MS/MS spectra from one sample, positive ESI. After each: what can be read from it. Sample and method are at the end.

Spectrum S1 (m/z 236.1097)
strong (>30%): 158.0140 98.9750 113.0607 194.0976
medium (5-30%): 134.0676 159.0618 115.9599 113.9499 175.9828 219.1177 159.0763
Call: Fragments with one fitting formula: 159.0763 C6H11N2O3+. RT 2.1 min.

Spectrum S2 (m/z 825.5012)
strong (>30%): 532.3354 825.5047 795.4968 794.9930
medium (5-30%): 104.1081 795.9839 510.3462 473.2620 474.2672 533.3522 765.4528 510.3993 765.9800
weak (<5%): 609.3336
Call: Losses from the precursor: CH2O to 795.4968. Fragments with one fitting formula: 104.1081 C5H14NO+. Often a marker: 104.1081 (choline); isomers are possible. RT 1.9 min.

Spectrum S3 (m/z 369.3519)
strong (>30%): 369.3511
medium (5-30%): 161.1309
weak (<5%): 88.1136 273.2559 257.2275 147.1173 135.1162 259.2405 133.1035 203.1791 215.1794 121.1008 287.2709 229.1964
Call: Best ion formula, uncertain: C27H45+. RT 10.7 min.

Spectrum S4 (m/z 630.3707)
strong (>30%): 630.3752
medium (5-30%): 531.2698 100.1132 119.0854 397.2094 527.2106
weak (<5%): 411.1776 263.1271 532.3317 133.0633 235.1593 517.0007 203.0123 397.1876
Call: Fragments with one fitting formula: 119.0854 C9H11+, 100.1132 C6H14N+. RT 2.1 min.

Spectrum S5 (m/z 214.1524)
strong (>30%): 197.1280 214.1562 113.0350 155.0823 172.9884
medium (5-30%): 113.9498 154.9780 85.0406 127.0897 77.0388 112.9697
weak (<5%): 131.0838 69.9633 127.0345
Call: No confident match or formula. RT 3.7 min.

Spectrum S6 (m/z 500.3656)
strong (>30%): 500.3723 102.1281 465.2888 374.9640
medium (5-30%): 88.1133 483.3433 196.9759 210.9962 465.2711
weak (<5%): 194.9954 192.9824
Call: Fragments with one fitting formula: 102.1281 C6H16N+, 88.1133 C5H14N+. RT 10.5 min.

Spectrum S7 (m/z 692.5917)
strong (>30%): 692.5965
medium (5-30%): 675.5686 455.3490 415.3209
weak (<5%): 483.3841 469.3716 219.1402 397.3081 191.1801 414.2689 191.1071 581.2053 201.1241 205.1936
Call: C46H78NO3+; most likely C46H74O3 as [M+NH4]+. No structure assigned. Estimated probability 0.88. RT 9.8 min.
Possible structures for C46H74O3 [M+NH4]+ (probability): CCCCCCCCC=CCCCCCCCC(=O)Oc1cc2c(c(C)c1C)OC(C)(CCC=C(C)CCC=C(C)CCC=C(C)C)CC2 (in silico): 17%; CCCCCCCCC=CCCCCCCCC(=O)Oc1cc(C)c2c(c1C)CCC(C)(CCC=C(C)CCC=C(C)CCC=C(C)C)O2 (in silico): 4%; other: 79%
Fragment ions: 692.5965 = C46H78NO3+ (precursor); 675.5686 = C46H75O3+ loss of NH3; 483.3841 = C32H51O3+; 469.3716 = C31H49O3+; 455.3490 = C30H47O3+; 415.3209 = C27H43O3+; 397.3081 = C27H41O2+; 191.1801 = C14H23+; 191.1071 = C12H15O2+

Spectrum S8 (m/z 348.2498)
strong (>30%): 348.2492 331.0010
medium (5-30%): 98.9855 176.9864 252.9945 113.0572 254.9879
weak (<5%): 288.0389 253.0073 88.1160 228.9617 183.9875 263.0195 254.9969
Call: Best ion formula, uncertain: C19H35NNaO3+. Another ion of the same compound would help confirm this. RT 2.2 min.

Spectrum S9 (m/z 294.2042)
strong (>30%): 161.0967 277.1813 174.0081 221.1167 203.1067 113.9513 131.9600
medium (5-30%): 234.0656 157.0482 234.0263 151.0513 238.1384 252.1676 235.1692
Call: No annotation. RT 4.2 min.

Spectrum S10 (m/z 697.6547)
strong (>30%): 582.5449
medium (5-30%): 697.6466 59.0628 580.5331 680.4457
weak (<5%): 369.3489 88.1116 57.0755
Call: Tentative formulas, best first: C46H85N2O2+ (score 0.11, explains 71%). RT 11.1 min.

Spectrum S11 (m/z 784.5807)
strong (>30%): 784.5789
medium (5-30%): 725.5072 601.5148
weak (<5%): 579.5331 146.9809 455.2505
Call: A weak lead: PC 34:0, C42H84NO8P, [M+Na]+. Estimated probability 0.62. RT 7.1 min.
Fragment ions: 784.5789 = C42H84NNaO8P+ (precursor); 725.5072 = C39H75NaO8P+ loss of C3H9N; 146.9809 = C2H5NaO4P+

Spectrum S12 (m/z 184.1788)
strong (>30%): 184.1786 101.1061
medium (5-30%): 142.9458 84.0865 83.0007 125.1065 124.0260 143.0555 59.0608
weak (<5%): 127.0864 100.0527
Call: Losses from the precursor: C3H9N to 125.1065. RT 2.7 min.

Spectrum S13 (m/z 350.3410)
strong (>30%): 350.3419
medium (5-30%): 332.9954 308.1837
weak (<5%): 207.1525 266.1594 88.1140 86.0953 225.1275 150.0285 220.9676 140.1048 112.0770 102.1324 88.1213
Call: Best ion formula, uncertain: C23H44NO+. This spectrum alone may not be enough to confirm it. RT 7.4 min.

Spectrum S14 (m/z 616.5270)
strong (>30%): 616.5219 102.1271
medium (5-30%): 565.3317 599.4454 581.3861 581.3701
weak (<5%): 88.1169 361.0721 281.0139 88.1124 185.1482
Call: Fragments with one fitting formula: 102.1271 C6H16N+, 88.1124 C5H14N+. RT 7.5 min.

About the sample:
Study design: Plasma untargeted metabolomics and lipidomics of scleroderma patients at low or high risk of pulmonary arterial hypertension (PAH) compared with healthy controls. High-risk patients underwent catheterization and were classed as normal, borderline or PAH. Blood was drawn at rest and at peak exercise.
This injection: method: reversed-phase LC-MS, positive mode, QTOF; material: lipid standards; run type: standard
Project: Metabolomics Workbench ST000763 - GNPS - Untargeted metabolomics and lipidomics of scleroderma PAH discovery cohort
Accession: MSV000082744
